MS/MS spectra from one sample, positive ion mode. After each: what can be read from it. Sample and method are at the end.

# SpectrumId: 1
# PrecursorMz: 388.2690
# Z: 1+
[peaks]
{89.0597, 100%} = C4H9O2+
{133.0860, 49%} = C6H13O3+
{81.0699, 28%} = C6H9+
{71.0492, 28%} = C4H7O+
{173.1175, 25%} = C9H17O3+
{105.0700, 24%} = C8H9+
{121.1012, 23%} = C9H13+
{149.0961, 19%} = C10H13O+
{155.1068, 18%} = C9H15O2+
{139.1119, 16%} = C9H15O+
{315.1345, 15%}
{109.1011, 14%} = C8H13+
{137.0963, 13%} = C9H13O+
{107.0855, 13%} = C8H11+
{113.0962, 13%} = C7H13O+
{153.0912, 12%} = C9H13O2+
{125.0961, 11%} = C8H13O+
{83.0854, 11%} = C6H11+
$$$$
Best ion formula, uncertain: C20H38NO6+. RT = 10.7 min

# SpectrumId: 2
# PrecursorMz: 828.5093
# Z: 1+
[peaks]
{275.2005, 100%} = C18H27O2+
{109.0648, 74%} = C7H9O+
{339.2165, 62%} = C19H31O5+
{81.0699, 52%} = C6H9+
{247.1691, 50%} = C16H23O2+
{367.2479, 31%} = C21H35O5+
{321.2059, 30%} = C19H29O4+
{149.0961, 29%} = C10H13O+
{349.2372, 29%} = C21H33O4+
{147.1168, 24%} = C11H15+
{119.0856, 24%} = C9H11+
{137.0962, 24%} = C9H13O+
{83.0855, 21%} = C6H11+
{95.0855, 21%} = C7H11+
{133.1012, 20%} = C10H13+
{163.1117, 19%} = C11H15O+
{121.1011, 18%} = C9H13+
{145.1011, 16%} = C11H13+
$$$$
Best ion formula, uncertain: C43H74NO14+. This ion alone may not settle the call. RT = 10.6 min

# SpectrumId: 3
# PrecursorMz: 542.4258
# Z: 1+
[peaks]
{89.0597, 100%} = C4H9O2+
{133.0860, 58%} = C6H13O3+
{85.1012, 32%} = C6H13+
{71.0856, 28%} = C5H11+
{57.0702, 23%} = C4H9+
{177.1122, 13%} = C8H17O4+
{73.0649, 6%} = C4H9O+
{99.1168, 6%} = C7H15+
{117.0910, 5%} = C6H13O2+
{87.0441, 5%} = C4H7O2+
{97.1012, 5%} = C7H13+
{83.0855, 3%}
{155.1794, 3%}
$$$$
[M+NH4]+ of C27H56O9; a weak lead is CCCCCCCCCCCOCCOCCOCCOCCOCCOCCOCCOCCO or something close to it. RT = 10.9 min.
Chance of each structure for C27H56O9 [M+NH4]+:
  CCCCCCCCCCCOCCOCCOCCOCCOCCOCCOCCOCCO: 0.61
  not listed: 0.39

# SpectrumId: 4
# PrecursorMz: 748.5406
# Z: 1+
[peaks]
{89.0597, 100%} = C4H9O2+
{133.0860, 49%} = C6H13O3+
{85.1012, 40%} = C6H13+
{71.0856, 34%} = C5H11+
{57.0702, 22%} = C4H9+
{87.0441, 13%} = C4H7O2+
{177.1122, 9%} = C8H17O4+
{73.0648, 8%} = C4H9O+
{117.0909, 8%} = C6H13O2+
{83.0855, 8%} = C6H11+
{99.1167, 5%} = C7H15+
{131.0704, 3%}
{141.1639, 3%}
{107.0704, 2%}
{321.2064, 2%}
$$$$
[M+NH4]+ of C36H74O14; a weak lead is CCCCCCCCCCOCCOCCOCCOCCOCCOCCOCCOCCOCCOCCOCCOCCOCCO or something close to it. RT = 10.5 min.
Chance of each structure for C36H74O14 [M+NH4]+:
  CCCCCCCCCCOCCOCCOCCOCCOCCOCCOCCOCCOCCOCCOCCOCCOCCO: 0.61
  not listed: 0.39

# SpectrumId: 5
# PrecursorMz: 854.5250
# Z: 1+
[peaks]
{275.2007, 100%} = C18H27O2+
{273.1851, 37%} = C18H25O2+
{291.1955, 33%} = C18H27O3+
{349.2372, 28%} = C21H33O4+
{81.0700, 20%} = C6H9+
{89.0597, 17%} = C4H9O2+
{293.2105, 13%} = C18H29O3+
{163.1118, 12%} = C11H15O+
{257.1891, 12%} = C18H25O+
{109.0650, 12%} = C7H9O+
{133.1014, 11%} = C10H13+
{145.1013, 10%} = C11H13+
{131.0856, 10%} = C10H11+
{159.1170, 9%} = C12H15+
{93.0699, 9%} = C7H9+
{133.0859, 9%} = C6H13O3+
{67.0544, 9%} = C5H7+
{135.1168, 8%} = C10H15+
$$$$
Best ion formula, uncertain: C45H76NO14+. RT = 10.5 min

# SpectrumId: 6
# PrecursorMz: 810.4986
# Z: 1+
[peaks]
{275.2004, 100%} = C18H27O2+
{349.2373, 38%} = C21H33O4+
{247.1692, 34%} = C16H23O2+
{321.2060, 27%} = C19H29O4+
{109.0649, 23%} = C7H9O+
{149.0961, 17%} = C10H13O+
{163.1117, 16%} = C11H15O+
{81.0699, 15%} = C6H9+
{257.1899, 14%} = C18H25O+
{229.1588, 14%} = C16H21O+
{293.2112, 13%} = C18H29O3+
{89.0597, 12%} = C4H9O2+
{133.1012, 11%} = C10H13+
{265.1795, 11%} = C16H25O3+
{339.2167, 11%} = C19H31O5+
{83.0855, 10%} = C6H11+
{145.1013, 10%} = C11H13+
{119.0856, 10%} = C9H11+
$$$$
C43H72NO13+; most likely C43H68O13 as [M+NH4]+. No structure assigned. RT = 10.7 min

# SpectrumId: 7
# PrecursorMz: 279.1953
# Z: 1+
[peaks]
{149.0234, 100%}
{83.0855, 56%} = C6H11+
{135.0801, 43%} = C9H11O+
{163.0751, 42%} = C10H11O2+
{149.0962, 42%} = C10H13O+
{117.0699, 30%} = C9H9+
{93.0699, 25%} = C7H9+
{81.0699, 24%} = C6H9+
{109.1012, 21%} = C8H13+
{145.1018, 18%} = C11H13+
{95.0857, 12%} = C7H11+
{119.0855, 12%} = C9H11+
{107.0491, 11%} = C7H7O+
{163.1119, 11%} = C11H15O+
{91.0545, 11%} = C7H7+
{131.0854, 11%} = C10H11+
{69.0699, 10%} = C5H9+
{145.0648, 10%} = C10H9O+
$$$$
The ion is C17H27O3+. RT = 10.5 min

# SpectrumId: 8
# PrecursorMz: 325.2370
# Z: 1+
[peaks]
{275.2002, 100%} = C18H27O2+ loss of CH6O2
{223.1327, 91%} = C13H19O3+
{95.0493, 62%} = C6H7O+
{149.0958, 59%} = C10H13O+
{163.1120, 51%} = C11H15O+
{125.0959, 41%} = C8H13O+
{97.1010, 40%} = C7H13+
{293.2117, 37%} = C18H29O3+ loss of CH4O
{133.1011, 36%} = C10H13+
{107.0855, 36%} = C8H11+
{83.0855, 35%} = C6H11+
{95.0854, 32%} = C7H11+
{181.1224, 31%} = C11H17O2+
{121.1010, 30%} = C9H13+
{81.0697, 30%} = C6H9+
{145.1012, 27%} = C11H13+
{109.1011, 25%} = C8H13+
{135.1169, 23%} = C10H15+
$$$$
A weak lead: FA 18:3;O2 methyl ester, C19H32O4, [M+H]+. RT = 10.6 min

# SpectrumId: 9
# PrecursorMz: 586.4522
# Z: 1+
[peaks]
{89.0597, 100%} = C4H9O2+
{133.0860, 60%} = C6H13O3+
{85.1012, 34%} = C6H13+
{71.0856, 30%} = C5H11+
{57.0701, 27%} = C4H9+
{177.1122, 12%} = C8H17O4+
{73.0648, 7%} = C4H9O+
{117.0910, 7%} = C6H13O2+
{87.0441, 6%} = C4H7O2+
{99.1168, 6%} = C7H15+
{97.1013, 6%} = C7H13+
{83.0855, 4%}
{155.1796, 3%}
{113.1322, 2%}
{131.0701, 2%}
$$$$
[M+NH4]+ of C29H60O10; a weak lead is CCCCCCCCCCCOCCOCCOCCOCCOCCOCCOCCOCCOCCO or something close to it. RT = 10.9 min.
Chance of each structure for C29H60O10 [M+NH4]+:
  CCCCCCCCCCCOCCOCCOCCOCCOCCOCCOCCOCCOCCO: 0.61
  not listed: 0.39

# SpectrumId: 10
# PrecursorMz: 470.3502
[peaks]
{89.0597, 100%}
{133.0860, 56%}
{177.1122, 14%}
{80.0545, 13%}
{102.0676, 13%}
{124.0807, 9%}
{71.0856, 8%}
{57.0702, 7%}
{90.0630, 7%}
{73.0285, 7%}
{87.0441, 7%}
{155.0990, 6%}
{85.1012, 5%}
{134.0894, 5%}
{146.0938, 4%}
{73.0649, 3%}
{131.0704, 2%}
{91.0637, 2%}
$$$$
Low-mass fragments fit 133.0860 C6H13O3+, 89.0597 C4H9O2+, 87.0441 C4H7O2+, 85.1012 C6H13+, 73.0285 C3H5O2+, 71.0856 C5H11+, 57.0702 C4H9+. Commonly read as 133.0860 (polyethylene glycol unit), 89.0597 (polyethylene glycol unit), though other structures fit. RT = 11.3 min

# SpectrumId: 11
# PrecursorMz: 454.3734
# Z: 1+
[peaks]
{89.0597, 100%} = C4H9O2+
{133.0860, 61%} = C6H13O3+
{85.1012, 36%} = C6H13+
{71.0856, 31%} = C5H11+
{57.0701, 27%} = C4H9+
{177.1121, 15%} = C8H17O4+
{99.1169, 8%} = C7H15+
{283.1752, 6%} = C12H27O7+
{97.1012, 6%} = C7H13+
{73.0649, 4%}
{83.0856, 3%}
{155.1796, 3%}
{117.0911, 3%}
{195.1228, 3%}
{239.1495, 2%}
{87.0440, 2%}
$$$$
[M+NH4]+ of C23H48O7; a weak lead is CCCCCCCCCCCOCCOCCOCCOCCOCCOCCO or something close to it. RT = 10.9 min.
Chance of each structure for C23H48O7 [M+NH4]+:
  CCCCCCCCCCCOCCOCCOCCOCCOCCOCCO: 0.67
  not listed: 0.33

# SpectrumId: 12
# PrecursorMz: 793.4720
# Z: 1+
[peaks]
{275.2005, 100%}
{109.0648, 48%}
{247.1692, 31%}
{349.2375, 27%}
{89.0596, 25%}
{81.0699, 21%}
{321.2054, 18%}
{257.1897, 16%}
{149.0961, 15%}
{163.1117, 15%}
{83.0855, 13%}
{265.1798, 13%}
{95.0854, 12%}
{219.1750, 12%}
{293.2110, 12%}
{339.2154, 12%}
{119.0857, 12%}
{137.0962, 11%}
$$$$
Low-mass fragments fit 163.1117 C11H15O+, 149.0961 C10H13O+, 137.0962 C9H13O+, 119.0857 C9H11+, 109.0648 C7H9O+, 95.0854 C7H11+, 89.0596 C4H9O2+, 83.0855 C6H11+, 81.0699 C6H9+. Commonly read as 89.0596 (polyethylene glycol unit), though other structures fit. RT = 10.7 min

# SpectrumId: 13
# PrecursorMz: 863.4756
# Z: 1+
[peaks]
{863.4763, 100%} = C44H72NaO15+ (precursor)
{523.2515, 48%} = C25H40NaO10+
{581.2939, 26%} = C28H46NaO11+
{779.3810, 7%} = C38H60NaO15+ loss of C6H12
{363.2139, 6%} = C19H32NaO5+
{305.1726, 4%} = C16H26NaO4+
{701.4250, 2%}
{553.2635, 2%}
{793.3969, 2%}
{243.0857, 2%}
{569.2969, 2%}
{497.2027, 2%}
{535.2906, 2%}
{537.2709, 2%}
{735.3966, 2%}
{81.0702, 1%}
{551.2837, 1%}
{109.0652, 1%}
$$$$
Best ion formula, uncertain: C44H72NaO15+. RT = 10.4 min

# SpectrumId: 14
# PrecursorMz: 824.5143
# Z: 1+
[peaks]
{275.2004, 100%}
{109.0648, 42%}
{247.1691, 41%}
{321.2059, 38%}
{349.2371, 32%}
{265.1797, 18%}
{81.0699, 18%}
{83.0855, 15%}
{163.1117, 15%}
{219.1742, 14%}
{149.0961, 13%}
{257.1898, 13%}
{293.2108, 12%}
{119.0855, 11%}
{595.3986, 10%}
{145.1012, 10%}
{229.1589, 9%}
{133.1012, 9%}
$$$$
Low-mass fragments fit 163.1117 C11H15O+, 149.0961 C10H13O+, 145.1012 C11H13+, 133.1012 C10H13+, 119.0855 C9H11+, 109.0648 C7H9O+, 83.0855 C6H11+, 81.0699 C6H9+. RT = 10.9 min

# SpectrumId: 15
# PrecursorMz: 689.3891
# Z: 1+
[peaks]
{275.2006, 100%} = C18H27O2+
{133.1012, 36%} = C10H13+
{89.0597, 29%}
{161.0961, 26%} = C11H13O+
{81.0335, 24%} = C5H5O+
{349.2379, 18%} = C21H33O4+
{133.0859, 18%}
{173.0442, 16%} = C7H9O5+
{91.0542, 16%} = C7H7+
{105.0697, 16%} = C8H9+
{257.1898, 14%} = C18H25O+
{149.0962, 14%} = C10H13O+
{119.0853, 14%} = C9H11+
{107.0856, 12%} = C8H11+
{81.0699, 11%} = C6H9+
{145.1015, 11%} = C11H13+
{179.1065, 10%} = C11H15O2+
{131.0856, 10%} = C10H11+
$$$$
Best ion formula, uncertain: C38H57O11+. RT = 10.5 min

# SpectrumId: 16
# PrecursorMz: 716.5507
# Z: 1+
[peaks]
{89.0597, 100%} = C4H9O2+
{133.0860, 62%} = C6H13O3+
{177.1122, 11%} = C8H17O4+
{87.0441, 8%} = C4H7O2+
{131.0702, 3%}
$$$$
C36H78NO12+; most likely C36H74O12 as [M+NH4]+. No structure assigned. RT = 11.8 min.
Chance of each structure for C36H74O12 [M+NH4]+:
  CCCCCCCCCCCCCCOCCOCCOCCOCCOCCOCCOCCOCCOCCOCCOCCO: 0.46
  not listed: 0.54

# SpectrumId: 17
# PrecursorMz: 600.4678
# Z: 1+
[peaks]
{89.0597, 100%} = C4H9O2+
{133.0860, 69%} = C6H13O3+
{177.1122, 13%} = C8H17O4+
{87.0441, 5%} = C4H7O2+
{71.0857, 3%}
{57.0702, 2%}
$$$$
Likely Polidocanol, CCCCCCCCCCCCOCCOCCOCCOCCOCCOCCOCCOCCOCCO or a close isomer (C30H62O10, [M+NH4]+). Class: Organooxygen compounds. RT = 11.0 min.
Chance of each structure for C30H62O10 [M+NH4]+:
  Polidocanol, CCCCCCCCCCCCOCCOCCOCCOCCOCCOCCOCCOCCOCCO: 0.86
  not listed: 0.14

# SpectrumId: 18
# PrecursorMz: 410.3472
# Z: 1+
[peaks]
{89.0597, 100%}
{133.0860, 66%}
{85.1012, 37%} = C6H13+
{71.0856, 32%} = C5H11+
{57.0702, 27%} = C4H9+
{239.1488, 14%} = C10H23O6+
{177.1122, 9%}
{99.1168, 7%} = C7H15+
{97.1013, 6%} = C7H13+
{151.0966, 5%} = C6H15O4+
{195.1226, 4%} = C8H19O5+
{73.0649, 4%}
{155.1790, 3%}
{83.0856, 3%}
{393.3215, 3%}
{113.1324, 2%}
{107.0704, 2%}
{87.0441, 2%}
$$$$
[M+NH4]+ of C21H44O6; a weak lead is 2-[2-[2-[2-(2-undecoxyethoxy)ethoxy]ethoxy]ethoxy]ethanol, CCCCCCCCCCCOCCOCCOCCOCCOCCO or something close to it. RT = 10.9 min.
Chance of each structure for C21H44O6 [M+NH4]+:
  2-[2-[2-[2-(2-undecoxyethoxy)ethoxy]ethoxy]ethoxy]ethanol, CCCCCCCCCCCOCCOCCOCCOCCOCCO: 0.57
  CC(C)CCCCCCCCOCCOCCOCCOCCOCCO: 0.06
  CCCCCCCC(C)CCOCCOCCOCCOCCOCCO: 0.05
  CCC(C)CCCCCCCOCCOCCOCCOCCOCCO: 0.05
  not listed: 0.27

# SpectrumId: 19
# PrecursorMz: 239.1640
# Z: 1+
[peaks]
{93.0700, 100%} = C7H9+
{147.1169, 76%} = C11H15+ loss of C3H8O3
{79.0543, 54%} = C6H7+
{171.1168, 48%} = C13H15+ loss of CH8O3
{105.0699, 30%} = C8H9+
{67.0543, 29%} = C5H7+
{91.0543, 26%} = C7H7+
{81.0699, 23%} = C6H9+
{161.1326, 22%} = C12H17+ loss of C2H6O3
{189.1275, 21%} = C13H17O+ loss of CH6O2
{83.0491, 21%} = C5H7O+
{107.0856, 21%} = C8H11+
{129.0699, 16%} = C10H9+
{119.0856, 16%} = C9H11+
{95.0856, 16%} = C7H11+
{145.1015, 14%} = C11H13+ loss of C3H10O3
{133.1012, 13%} = C10H13+
{207.1379, 10%} = C13H19O2+ loss of CH4O
$$$$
C14H23O3+; most likely C14H22O3 as [M+H]+. No structure assigned. RT = 10.5 min

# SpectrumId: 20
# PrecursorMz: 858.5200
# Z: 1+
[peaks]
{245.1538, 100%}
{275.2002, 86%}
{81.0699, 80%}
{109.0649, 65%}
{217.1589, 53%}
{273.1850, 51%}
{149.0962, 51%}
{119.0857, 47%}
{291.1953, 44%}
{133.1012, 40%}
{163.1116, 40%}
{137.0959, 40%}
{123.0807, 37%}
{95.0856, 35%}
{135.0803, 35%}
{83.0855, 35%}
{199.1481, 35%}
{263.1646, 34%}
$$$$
Low-mass fragments fit 163.1116 C11H15O+, 149.0962 C10H13O+, 137.0959 C9H13O+, 135.0803 C9H11O+, 133.1012 C10H13+, 123.0807 C8H11O+, 119.0857 C9H11+, 109.0649 C7H9O+, 95.0856 C7H11+, 83.0855 C6H11+, 81.0699 C6H9+. RT = 10.5 min

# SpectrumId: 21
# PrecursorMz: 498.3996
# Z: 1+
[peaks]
{89.0597, 100%} = C4H9O2+
{133.0860, 66%} = C6H13O3+
{85.1012, 45%} = C6H13+
{71.0856, 29%} = C5H11+
{57.0701, 29%} = C4H9+
{177.1121, 15%} = C8H17O4+
{97.1012, 9%} = C7H13+
{99.1169, 7%} = C7H15+
{83.0855, 6%} = C6H11+
{73.0648, 4%} = C4H9O+
{117.0910, 4%}
{87.0441, 4%}
{327.2027, 3%}
{171.0132, 3%}
{59.0494, 2%}
$$$$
[M+NH4]+ of C25H52O8; a weak lead is CCCCCCCCCCCOCCOCCOCCOCCOCCOCCOCCO or something close to it. Class: Organooxygen compounds. RT = 10.8 min.
Chance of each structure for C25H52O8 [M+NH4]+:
  CCCCCCCCCCOCC(C)OCCOCCOCCOCCOCCOCCO: 0.30
  CCCCCCCCCCCOCCOCCOCCOCCOCCOCCOCCO: 0.12
  not listed: 0.58

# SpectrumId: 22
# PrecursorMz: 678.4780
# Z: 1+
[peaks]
{89.0597, 100%} = C4H9O2+
{133.0860, 56%} = C6H13O3+
{71.0856, 34%} = C5H11+
{247.2055, 29%} = C17H27O+
{291.2317, 27%} = C19H31O2+
{85.1012, 21%} = C6H13+
{87.0441, 18%} = C4H7O2+
{121.0648, 13%} = C8H9O+
{165.0911, 12%} = C10H13O2+
{57.0702, 11%} = C4H9+
{147.0805, 10%} = C10H11O+
{177.1123, 9%} = C8H17O4+
{131.0703, 4%} = C6H11O3+
{149.0963, 4%} = C10H13O+
{209.1173, 3%}
{163.1116, 2%}
{193.1224, 2%}
{73.0648, 2%}
$$$$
[M+NH4]+ of C35H64O11; a weak lead is CC(C)CCCCCCc1ccc(OCCOCCOCCOCCOCCOCCOCCOCCOCCOCCO)cc1 or something close to it. RT = 11.0 min.
Chance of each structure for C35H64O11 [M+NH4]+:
  CCCCCCCCCc1ccc(OCCOCCOCCOCCOCCOCCOCCOCCOCCOCCO)cc1: 0.29
  CCCCCCC(C)(C)c1ccc(OCCOCCOCCOCCOCCOCCOCCOCCOCCOCCO)cc1: 0.14
  CC(C)C(C)CC(C)(C)c1ccc(OCCOCCOCCOCCOCCOCCOCCOCCOCCOCCO)cc1: 0.06
  CC(C)CCCCCCc1ccc(OCCOCCOCCOCCOCCOCCOCCOCCOCCOCCO)cc1: 0.03
  not listed: 0.48

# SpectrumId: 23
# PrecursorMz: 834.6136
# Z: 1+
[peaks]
{89.0597, 100%} = C4H9O2+
{133.0859, 51%} = C6H13O3+
{87.0441, 13%} = C4H7O2+
{177.1121, 7%} = C8H17O4+
{131.0703, 3%}
$$$$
[M+NH4]+ of C41H84O15; a weak lead is CCCCCCCCCCCCCOCCOCCOCCOCCOCCOCCOCCOCCOCCOCCOCCOCCOCCOCCO or something close to it. RT = 11.4 min.
Chance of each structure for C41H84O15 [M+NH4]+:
  CCCCCCCCCCCCCOCCOCCOCCOCCOCCOCCOCCOCCOCCOCCOCCOCCOCCOCCO: 0.68
  not listed: 0.32

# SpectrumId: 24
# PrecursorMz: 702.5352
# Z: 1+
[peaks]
{89.0597, 100%} = C4H9O2+
{133.0860, 61%} = C6H13O3+
{177.1122, 11%} = C8H17O4+
{87.0441, 8%} = C4H7O2+
{131.0703, 3%}
{107.0703, 2%}
$$$$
Best ion formula, uncertain: C35H76NO12+. RT = 11.5 min.
Chance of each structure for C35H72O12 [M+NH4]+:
  CCCCCCCCCCCCCOCCOCCOCCOCCOCCOCCOCCOCCOCCOCCOCCO: 0.41
  not listed: 0.59

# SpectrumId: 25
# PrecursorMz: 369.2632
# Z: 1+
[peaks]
{83.0491, 100%} = C5H7O+
{313.1199, 61%}
{179.1431, 32%} = C12H19O+
{105.0699, 24%} = C8H9+
{257.0572, 22%}
{99.0805, 20%} = C6H11O+
{71.0856, 19%} = C5H11+
{277.2162, 14%} = C18H29O2+ loss of C3H8O3
{135.1169, 13%} = C10H15+
{175.0155, 11%}
{93.0699, 10%} = C7H9+
{121.1012, 9%} = C9H13+
{161.1326, 8%} = C12H17+
{81.0699, 8%} = C6H9+
{107.0855, 8%} = C8H11+
{151.1117, 8%} = C10H15O+
{95.0855, 6%} = C7H11+
{147.1169, 6%} = C11H15+
$$$$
A weak lead: MG 18:3;O, C21H36O5, [M+H]+. RT = 10.6 min

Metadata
Source: Arabidopsis thaliana
Instrument: Q Exactive
Genotype: tt4-2 mutant
Title: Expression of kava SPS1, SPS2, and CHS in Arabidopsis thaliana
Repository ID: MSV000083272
